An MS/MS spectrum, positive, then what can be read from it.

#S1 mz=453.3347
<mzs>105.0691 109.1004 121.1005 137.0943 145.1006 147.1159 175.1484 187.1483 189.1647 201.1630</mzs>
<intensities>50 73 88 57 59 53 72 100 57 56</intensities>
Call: Tentative composition C30H45O3+. Estimated probability 0.84. tR 5.5 min.
Annotated peaks: 105.0691: C8H9+; 109.1004: C8H13+; 121.1005: C9H13+; 137.0943: C9H13O+; 145.1006: C11H13+; 147.1159: C11H15+; 175.1484: C13H19+; 187.1483: C14H19+; 189.1647: C14H21+; 201.1630: C15H21+

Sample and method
Organism: Oldenlandia diffusa
Acquired on: 6545 Q-TOF LC/MS
Study design: Herbal medicine extract of Oldenlandia diffusa (BHSSC) was prepared with 50% ethanol and profiled by LC-Q-TOF in positive ion mode. Five replicate data-dependent acquisition runs are provided with no comparison groups.
Preparation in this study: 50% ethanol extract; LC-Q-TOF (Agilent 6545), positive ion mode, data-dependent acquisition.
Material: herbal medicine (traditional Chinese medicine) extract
Extract: 50% ethanol
Study: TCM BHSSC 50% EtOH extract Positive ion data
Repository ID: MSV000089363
